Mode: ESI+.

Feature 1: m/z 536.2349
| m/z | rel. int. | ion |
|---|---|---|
| 85.0290 | 32 | C4H5O2+ |
| 97.0289 | 7 | C5H5O2+ |
| 127.0392 | 14 | C6H7O3+ |
| 145.0496 | 28 | C6H9O4+ |
| 163.0604 | 6 | C6H11O5+ |
| 163.0755 | 17 | C10H11O2+ |
| 195.1017 | 100 | C11H15O3+ |
Tentatively C=CCc1cc(OC)c(OC2OC(COC3OC(CO)C(O)C(O)C3O)C(O)C(O)C2O)c(OC)c1 or a related isomer (C23H34O13, [M+NH4]+). RT = 4.7 min.
Chance of each structure for C23H34O13 [M+NH4]+: C=CCc1cc(OC)c(OC2OC(COC3OC(CO)C(O)C(O)C3O)C(O)C(O)C2O)c(OC)c1 0.23 | other 0.77

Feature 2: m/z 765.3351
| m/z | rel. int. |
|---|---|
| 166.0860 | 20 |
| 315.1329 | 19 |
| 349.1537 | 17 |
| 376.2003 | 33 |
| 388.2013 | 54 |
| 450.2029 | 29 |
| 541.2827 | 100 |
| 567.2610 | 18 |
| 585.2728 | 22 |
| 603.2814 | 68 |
Precursor loses C6H10O5 to 603.2814, C6H12O6 to 585.2728. RT = 4.4 min

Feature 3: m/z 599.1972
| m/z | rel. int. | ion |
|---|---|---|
| 107.0496 | 100 | C7H7O+ |
| 341.1023 | 39 | C19H17O6+ |
| 353.1026 | 59 |  |
| 365.1021 | 50 |  |
| 383.1129 | 57 |  |
| 395.1133 | 79 |  |
| 407.1131 | 72 |  |
| 419.1128 | 59 | C24H19O7+ (C3H16O8 lost) |
| 431.1343 | 71 | C22H23O9+ (C5H12O6 lost) |
| 449.1241 | 44 | C25H21O8+ (C2H14O7 lost) |
Tentatively Phloretin + C-Hex, C-Hex, O=C(CCc1ccc(O)cc1)c1c(O)c(C2OC(CO)C(O)C(O)C2O)c(O)c(C2OC(CO)C(O)C(O)C2O)c1O (C27H34O15, [M+H]+). Class: Linear 1,3-diarylpropanoids. RT = 4.4 min.
Chance of each structure for C27H34O15 [M+H]+: Phloretin + C-Hex, C-Hex, O=C(CCc1ccc(O)cc1)c1c(O)c(C2OC(CO)C(O)C(O)C2O)c(O)c(C2OC(CO)C(O)C(O)C2O)c1O 0.52 | O=C(CCc1cc(C2OC(CO)C(O)C(O)C2O)c(O)c(C2OC(CO)C(O)C(O)C2O)c1)c1c(O)cc(O)cc1O 0.03 | other 0.45

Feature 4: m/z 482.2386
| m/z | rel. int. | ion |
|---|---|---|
| 60.0453 | 81 |  |
| 90.0557 | 33 |  |
| 120.0810 | 11 |  |
| 132.0656 | 23 |  |
| 173.1287 | 8 |  |
| 277.0596 | 10 | C13H11NO6+• |
| 387.1808 | 21 | C22H27O6+ (C2H9NO3 lost) |
| 428.2072 | 19 | C24H30NO6+ (3 H2O lost) |
| 438.2121 | 8 | C22H32NO8+ (C2H4O lost) |
| 482.2375 | 100 | C24H36NO9+ precursor |
Tentative composition C24H36NO9+. A better scan would help confirm this. RT = 4.2 min

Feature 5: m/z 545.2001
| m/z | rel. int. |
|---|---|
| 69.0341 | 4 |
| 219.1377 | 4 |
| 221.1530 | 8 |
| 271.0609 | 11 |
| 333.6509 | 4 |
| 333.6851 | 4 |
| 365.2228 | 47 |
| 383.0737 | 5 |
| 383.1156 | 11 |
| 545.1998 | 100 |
Tentative composition C26H34NaO11+. A better scan would help confirm this. RT = 4.3 min

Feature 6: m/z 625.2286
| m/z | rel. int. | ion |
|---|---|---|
| 205.0473 | 42 | C9H10NaO4+ |
| 271.0609 | 15 | C15H11O5+ |
| 272.0623 | 9 |  |
| 273.0655 | 8 |  |
| 287.0531 | 5 | C13H12NaO6+ |
| 377.0662 | 49 |  |
| 415.1356 | 7 | C20H24NaO8+ |
| 428.1440 | 6 | C21H25NaO8+• |
| 429.1516 | 8 | C21H26NaO8+ (C10H12O4 lost) |
| 625.2248 | 100 | C31H38NaO12+ precursor |
Tentative composition C31H38NaO12+. A better scan would help confirm this. RT = 4.7 min

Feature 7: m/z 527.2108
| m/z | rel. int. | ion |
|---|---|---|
| 227.0533 | 7 | C8H12NaO6+ |
| 261.1468 | 9 | C14H22NaO3+ |
| 263.1627 | 4 | C14H24NaO3+ |
| 271.0425 | 24 | C9H12NaO8+ |
| 279.1574 | 10 | C14H24NaO4+ |
| 289.0527 | 25 | C9H14NaO9+ |
| 411.1277 | 8 | C17H24NaO10+ (C6H12O2 lost) |
| 441.2101 | 6 | C20H34NaO9+ (C3H2O3 lost) |
| 483.2208 | 34 | C22H36NaO10+ (CO2 lost) |
| 527.2128 | 100 | C23H36NaO12+ precursor |
Tentative composition C23H36NaO12+. RT = 4.1 min

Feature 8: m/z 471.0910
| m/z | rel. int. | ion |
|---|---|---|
| 100.9153 | 5 |  |
| 181.9327 | 5 |  |
| 185.0428 | 14 | C6H10NaO5+ |
| 309.0372 | 17 | C15H10NaO6+ (C6H10O5 lost) |
| 313.7827 | 6 |  |
| 316.8007 | 5 |  |
| 405.2282 | 6 |  |
| 471.0903 | 100 | C21H20NaO11+ precursor |
Tentative composition C21H20NaO11+. RT = 4.8 min

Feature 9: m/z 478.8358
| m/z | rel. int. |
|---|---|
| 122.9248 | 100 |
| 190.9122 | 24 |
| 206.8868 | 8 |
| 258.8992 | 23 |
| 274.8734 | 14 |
Likely inorganic or metal-containing ion. RT = 1.8 min

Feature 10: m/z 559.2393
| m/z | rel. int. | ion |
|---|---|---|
| 85.0290 | 27 | C4H5O2+ |
| 93.0341 | 21 | C6H5O+ |
| 128.0624 | 20 | C10H8+• |
| 129.0701 | 44 | C10H9+ |
| 143.0856 | 28 | C11H11+ |
| 145.0497 | 29 | C6H9O4+ |
| 153.0701 | 27 | C12H9+ |
| 155.0857 | 84 | C12H11+ |
| 199.1119 | 100 | C14H15O+ |
| 379.2381 | 48 |  |
Tentatively OCCCCC(C=CC#CC#CC=CCOC1OC(CO)C(O)C(O)C1O)OC1OC(CO)C(O)C(O)C1O or a related isomer (C26H38O13, [M+H]+). Class: Fatty Acyls. RT = 4.6 min

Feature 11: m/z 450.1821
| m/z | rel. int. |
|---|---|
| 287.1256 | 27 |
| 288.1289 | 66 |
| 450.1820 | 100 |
Tentative composition C21H30NaO9+. What was isolated is the M+1 isotope of that ion. RT = 4.6 min

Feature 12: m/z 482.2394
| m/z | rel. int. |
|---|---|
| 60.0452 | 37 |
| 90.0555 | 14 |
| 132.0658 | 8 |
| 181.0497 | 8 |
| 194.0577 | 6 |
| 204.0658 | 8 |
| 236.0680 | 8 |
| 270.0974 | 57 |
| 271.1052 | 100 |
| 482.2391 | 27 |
Candidate ion formulas, none certain: C24H36NO9+ 0.60. Under C24H36NO9+: fragment formulas: 270.0974 C12H16NO6+, 204.0658 C11H10NO3+, 181.0497 C9H9O4+. RT = 4.6 min

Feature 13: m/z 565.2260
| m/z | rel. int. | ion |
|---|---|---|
| 85.0288 | 3 | C4H5O2+ |
| 98.9724 | 2 |  |
| 145.0502 | 4 | C6H9O4+ |
| 195.1020 | 14 | C11H15O3+ |
| 196.1049 | 9 |  |
| 264.0748 | 3 |  |
| 271.0607 | 28 | C15H11O5+ |
| 279.0810 | 6 | C21H11O+ |
| 419.1679 | 44 | C20H28NaO8+ (C6H10O4 lost) |
| 565.2249 | 100 | C26H38NaO12+ precursor |
Tentative composition C26H38NaO12+. RT = 4.7 min

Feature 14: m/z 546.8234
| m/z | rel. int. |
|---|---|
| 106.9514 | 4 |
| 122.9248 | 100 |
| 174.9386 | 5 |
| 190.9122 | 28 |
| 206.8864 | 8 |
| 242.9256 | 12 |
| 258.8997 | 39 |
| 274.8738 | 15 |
Likely inorganic or metal-containing ion. RT = 1.8 min

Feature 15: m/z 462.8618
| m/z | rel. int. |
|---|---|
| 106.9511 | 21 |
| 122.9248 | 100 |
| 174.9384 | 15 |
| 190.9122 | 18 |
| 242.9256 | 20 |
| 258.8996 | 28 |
Likely inorganic or metal-containing ion. RT = 1.8 min

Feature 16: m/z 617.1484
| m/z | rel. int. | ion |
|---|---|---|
| 333.6788 | 7 |  |
| 479.0952 | 22 |  |
| 491.0985 | 9 | C26H19O10+ (CH11NaO5 lost) |
| 497.1032 | 28 |  |
| 509.1060 | 20 |  |
| 527.1159 | 19 | C24H24NaO12+ (C3H6O3 lost) |
| 563.1169 | 13 |  |
| 581.1284 | 30 |  |
| 599.1374 | 100 | C27H28NaO14+ (H2O lost) |
| 617.1488 | 88 | C27H30NaO15+ precursor |
Likely Vicenin 2, O=c1cc(-c2ccc(O)cc2)oc2c(C3OC(CO)C(O)C(O)C3O)c(O)c(C3OC(CO)C(O)C(O)C3O)c(O)c12 (C27H30O15, [M+Na]+). Class: Flavonoids. RT = 3.8 min.
Chance of each structure for C27H30O15 [M+Na]+: Vicenin 2, O=c1cc(-c2ccc(O)cc2)oc2c(C3OC(CO)C(O)C(O)C3O)c(O)c(C3OC(CO)C(O)C(O)C3O)c(O)c12 0.82 | O=c1c(-c2ccc(O)cc2)coc2c(C3OC(CO)C(O)C(O)C3O)c(O)c(C3OC(CO)C(O)C(O)C3O)c(O)c12 0.04 | other 0.14

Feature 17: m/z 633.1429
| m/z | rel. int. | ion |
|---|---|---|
| 185.0426 | 5 | C6H10NaO5+ |
| 309.0359 | 13 | C15H10NaO6+ |
| 471.0903 | 100 | C21H20NaO11+ (C6H10O5 lost) |
| 633.1436 | 59 | C27H30NaO16+ precursor |
[M+Na]+ of C27H30O16; probably kaempferol 3,7-di-O-glucoside, O=c1c(OC2OC(CO)C(O)C(O)C2O)c(-c2ccc(O)cc2)oc2cc(OC3OC(CO)C(O)C(O)C3O)cc(O)c12 or a near isomer. Class: Flavonoids. RT = 3.6 min.
Chance of each structure for C27H30O16 [M+Na]+: kaempferol 3,7-di-O-glucoside, O=c1c(OC2OC(CO)C(O)C(O)C2O)c(-c2ccc(O)cc2)oc2cc(OC3OC(CO)C(O)C(O)C3O)cc(O)c12 0.15 | Cyanidin-3,5-di-O-glucoside, [O-]c1cc(-c2[o+]c3cc(O)cc(OC4OC(CO)C(O)C(O)C4O)c3cc2OC2OC(CO)C(O)C(O)C2O)ccc1O 0.10 | other 0.75

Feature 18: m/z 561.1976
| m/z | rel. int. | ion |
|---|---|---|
| 168.1385 | 5 |  |
| 271.0598 | 6 | C15H11O5+ |
| 323.2116 | 6 |  |
| 363.2432 | 18 |  |
| 367.1181 | 7 |  |
| 399.1441 | 100 | C22H23O7+ (C4H11NaO5 lost) |
| 399.2613 | 12 |  |
C26H34NaO12+; most likely C26H34O12 as [M+Na]+. No structure assigned. A better scan would help confirm this. RT = 4.3 min

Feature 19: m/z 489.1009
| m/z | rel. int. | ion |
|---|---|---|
| 82.9335 | 5 |  |
| 203.0524 | 5 | C6H12NaO6+ |
| 293.0421 | 17 | C15H10NaO5+ (C6H12O7 lost) |
| 309.0376 | 10 | C15H10NaO6+ (C6H12O6 lost) |
| 327.0493 | 29 |  |
| 327.0846 | 7 | C16H16NaO6+ (C5H6O6 lost) |
| 333.6515 | 7 |  |
| 333.6857 | 5 |  |
| 471.0896 | 19 | C21H20NaO11+ (H2O lost) |
| 489.1006 | 100 | C21H22NaO12+ precursor |
C21H22NaO12+; most likely C21H22O12 as [M+Na]+. No structure assigned. RT = 3.7 min.
Chance of each structure for C21H22O12 [M+Na]+: Taxifolin-3-glucoside, O=C1c2c(O)cc(O)cc2OC(c2ccc(O)c(O)c2)C1OC1OC(CO)C(O)C(O)C1O 0.12 | other 0.88

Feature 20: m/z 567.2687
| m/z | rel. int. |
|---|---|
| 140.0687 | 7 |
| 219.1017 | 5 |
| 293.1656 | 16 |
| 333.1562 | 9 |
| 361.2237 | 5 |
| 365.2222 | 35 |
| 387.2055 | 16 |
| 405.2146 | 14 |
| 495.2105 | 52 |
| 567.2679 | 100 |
Precursor loses C6H10O5 to 405.2146, C6H12O6 to 387.2055. RT = 4.6 min

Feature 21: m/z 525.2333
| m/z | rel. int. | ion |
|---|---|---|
| 69.0344 | 23 | C4H5O+ |
| 71.0499 | 10 | C4H7O+ |
| 85.0291 | 13 | C4H5O2+ |
| 85.0654 | 13 | C5H9O+ |
| 127.0400 | 10 | C6H7O3+ |
| 140.0687 | 19 |  |
| 157.0503 | 9 | C7H9O4+ |
| 219.1380 | 100 | C14H19O2+ |
| 333.6733 | 15 |  |
| 333.7109 | 10 |  |
Tentative composition C26H37O11+. RT = 4.3 min

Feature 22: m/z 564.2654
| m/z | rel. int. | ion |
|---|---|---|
| 85.0291 | 24 | C4H5O2+ |
| 91.9999 | 6 |  |
| 103.8884 | 5 |  |
| 127.0395 | 8 | C6H7O3+ |
| 145.0492 | 27 | C6H9O4+ |
| 163.0753 | 11 | C10H11O2+ |
| 169.8766 | 6 |  |
| 195.1018 | 100 | C11H15O3+ |
| 378.3433 | 6 |  |
| 564.2584 | 17 |  |
C25H42NO13+; most likely C25H38O13 as [M+NH4]+. No structure assigned. RT = 4.7 min

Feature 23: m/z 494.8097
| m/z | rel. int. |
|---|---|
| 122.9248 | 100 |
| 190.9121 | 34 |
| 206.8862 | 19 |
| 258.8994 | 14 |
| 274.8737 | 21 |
Likely inorganic or metal-containing ion. RT = 1.8 min

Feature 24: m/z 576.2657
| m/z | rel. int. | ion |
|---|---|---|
| 85.0290 | 36 | C4H5O2+ |
| 93.0341 | 24 | C6H5O+ |
| 127.0394 | 18 | C6H7O3+ |
| 129.0701 | 41 | C10H9+ |
| 143.0857 | 22 | C11H11+ |
| 145.0496 | 42 | C6H9O4+ |
| 153.0699 | 23 | C12H9+ |
| 155.0857 | 78 | C12H11+ |
| 199.1120 | 100 | C14H15O+ |
| 217.1225 | 19 | C14H17O2+ |
Tentatively OCCCCC(C=CC#CC#CC=CCOC1OC(CO)C(O)C(O)C1O)OC1OC(CO)C(O)C(O)C1O or a related isomer (C26H38O13, [M+NH4]+). Class: Fatty Acyls. RT = 4.6 min.
Chance of each structure for C26H38O13 [M+NH4]+: OCC=CC#CC#CC=CC(CCCCO)OC1OC(CO)C(O)C(O)C1OC1OC(CO)C(O)C(O)C1O 0.10 | CC=CC#CC#CC(O)C(C=CCCCO)OC1OC(COC2OC(CO)C(O)C(O)C2O)C(O)C(O)C1O 0.07 | OCCCCC(C=CC#CC#CC=CCOC1OC(CO)C(O)C(O)C1O)OC1OC(CO)C(O)C(O)C1O 0.04 | other 0.79

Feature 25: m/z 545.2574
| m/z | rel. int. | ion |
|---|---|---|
| 69.0342 | 62 | C4H5O+ |
| 71.0498 | 30 | C4H7O+ |
| 85.0290 | 31 | C4H5O2+ |
| 93.0705 | 15 | C7H9+ |
| 127.0391 | 20 | C6H7O3+ |
| 135.1170 | 46 | C10H15+ |
| 151.1118 | 17 | C10H15O+ |
| 203.1432 | 22 | C14H19O+ |
| 221.1537 | 95 | C14H21O2+ |
| 365.2247 | 100 |  |
Tentative composition C26H41O12+. A better scan would help confirm this. RT = 4.5 min

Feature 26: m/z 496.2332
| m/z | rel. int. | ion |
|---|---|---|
| 56.0503 | 5 | C3H6N+ |
| 117.0703 | 5 | C9H9+ |
| 169.1019 | 5 | C13H13+ |
| 247.1487 | 6 | C19H19+ |
| 273.1637 | 21 | C21H21+ |
| 288.1737 | 7 | C21H22N+ |
| 290.1905 | 36 | C21H24N+ |
| 316.1690 | 4 | C22H22NO+ (C6H12O6 lost) |
| 334.1802 | 100 | C22H24NO2+ (C6H10O5 lost) |
Tentative composition C28H34NO7+. RT = 3.8 min

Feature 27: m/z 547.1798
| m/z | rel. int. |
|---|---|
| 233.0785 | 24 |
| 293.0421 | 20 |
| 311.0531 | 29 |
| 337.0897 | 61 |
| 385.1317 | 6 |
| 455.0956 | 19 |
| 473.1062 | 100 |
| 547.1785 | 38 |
Tentative composition C27H31O12+. A better scan would help confirm this. RT = 4.8 min

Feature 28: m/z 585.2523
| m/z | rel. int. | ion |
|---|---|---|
| 363.0907 | 2 |  |
| 405.1868 | 1 | C20H30NaO7+ (C6H12O6 lost) |
| 406.1928 | 1 |  |
| 407.2042 | 18 | C20H32NaO7+ (C6H10O6 lost) |
| 423.1987 | 12 | C20H32NaO8+ (C6H10O5 lost) |
| 585.2522 | 100 | C26H42NaO13+ precursor |
C26H42NaO13+; most likely C26H42O13 as [M+Na]+. No structure assigned. RT = 4.7 min

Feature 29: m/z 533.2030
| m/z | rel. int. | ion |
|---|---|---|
| 167.0704 | 100 | C9H11O3+ |
| 175.0756 | 49 | C11H11O2+ |
| 187.0758 | 18 | C12H11O2+ |
| 191.0702 | 15 | C11H11O3+ |
| 193.0858 | 20 | C11H13O3+ |
| 199.0749 | 12 | C13H11O2+ |
| 309.1129 | 13 | C19H17O4+ |
| 321.1126 | 26 | C20H17O4+ |
| 341.1380 | 22 | C20H21O5+ (C7H12O6 lost) |
| 353.1389 | 35 | C21H21O5+ (C6H12O6 lost) |
Tentatively COc1cc(C2Oc3c(OC)cc(C=CCO)cc3C2COC2OC(CO)C(O)C(O)C2O)cc(OC)c1O or a related isomer (C27H34O12, [M+H-H2O]+). Class: 2-arylbenzofuran flavonoids. RT = 4.6 min

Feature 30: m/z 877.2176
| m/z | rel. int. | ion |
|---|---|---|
| 185.0427 | 5 |  |
| 193.0855 | 5 | C11H13O3+ |
| 271.0601 | 100 | C15H11O5+ |
| 271.0891 | 5 |  |
| 283.0613 | 17 | C16H11O5+ |
| 347.0945 | 9 |  |
| 433.1121 | 14 | C21H21O10+ |
| 553.1121 | 30 | C31H21O10+ |
| 715.1674 | 18 | C37H31O15+ (C6H10O5 lost) |
| 877.2289 | 7 | C43H41O20+ precursor |
C43H41O20+; most likely C43H40O20 as [M+H]+. No structure assigned. A better scan would help confirm this. RT = 4.8 min.
Chance of each structure for C43H40O20 [M+H]+: O=c1cc(-c2ccc(O)cc2)oc2c(Cc3c(O)c(C4OC(CO)C(O)C(O)C4O)c(O)c4c(=O)cc(-c5ccc(O)cc5)oc34)c(O)c(C3OC(CO)C(O)C(O)C3O)c(O)c12 0.25 | other 0.75

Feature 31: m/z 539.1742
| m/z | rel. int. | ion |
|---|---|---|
| 161.0599 | 51 | C10H9O2+ |
| 184.0499 | 6 |  |
| 185.0422 | 50 | C6H10NaO5+ |
| 193.0861 | 74 | C11H13O3+ |
| 215.0680 | 100 | C11H12NaO3+ |
| 347.0950 | 37 | C12H20NaO10+ (C11H12O3 lost) |
| 377.0661 | 26 |  |
Tentatively COc1cc(C=CCOC(=O)CC(C)(O)CC(=O)O)cc(OC)c1OC1OC(CO)C(O)C(O)C1O or a related isomer (C23H32O13, [M+Na]+). RT = 4.4 min.
Chance of each structure for C23H32O13 [M+Na]+: COc1cc(C=CCOC(=O)CC(C)(O)CC(=O)O)cc(OC)c1OC1OC(CO)C(O)C(O)C1O 0.21 | other 0.79

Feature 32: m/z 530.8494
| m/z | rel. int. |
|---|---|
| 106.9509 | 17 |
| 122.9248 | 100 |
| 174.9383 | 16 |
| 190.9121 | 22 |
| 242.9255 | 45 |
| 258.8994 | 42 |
Likely inorganic or metal-containing ion. RT = 1.8 min

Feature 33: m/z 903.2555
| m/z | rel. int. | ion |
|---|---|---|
| 271.0602 | 95 | C15H11O5+ |
| 287.0552 | 100 | C15H11O6+ |
| 433.1127 | 7 | C21H21O10+ |
| 449.1062 | 9 | C21H21O11+ |
| 741.2034 | 12 | C36H37O17+ (C6H10O5 lost) |
Tentatively O=C(C=Cc1ccc(O)cc1)OCC1OC(OC2C(c3c(O)cc4oc(-c5ccc(OC6OC(CO)C(O)C(O)C6O)cc5)cc(=O)c4c3O)OC(CO)C(O)C2O)C(O)C(O)C1O or a related isomer (C42H46O22, [M+H]+). Class: Flavonoids. A better scan would help confirm this. RT = 3.9 min.
Chance of each structure for C42H46O22 [M+H]+: O=C(C=Cc1ccc(O)cc1)OCC1OC(OC2C(c3c(O)cc4oc(-c5ccc(OC6OC(CO)C(O)C(O)C6O)cc5)cc(=O)c4c3O)OC(CO)C(O)C2O)C(O)C(O)C1O 0.23 | other 0.77

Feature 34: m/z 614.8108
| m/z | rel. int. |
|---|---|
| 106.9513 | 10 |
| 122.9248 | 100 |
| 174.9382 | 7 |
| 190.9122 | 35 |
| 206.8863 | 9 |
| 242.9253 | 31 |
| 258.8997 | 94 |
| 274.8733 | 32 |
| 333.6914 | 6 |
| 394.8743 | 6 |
Likely inorganic or metal-containing ion. RT = 1.8 min

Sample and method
Organism: Lobelia cardinalis
Acquired on: Orbitrap Fusion
Material: flower
Setting: botanical garden, adult live plants
Data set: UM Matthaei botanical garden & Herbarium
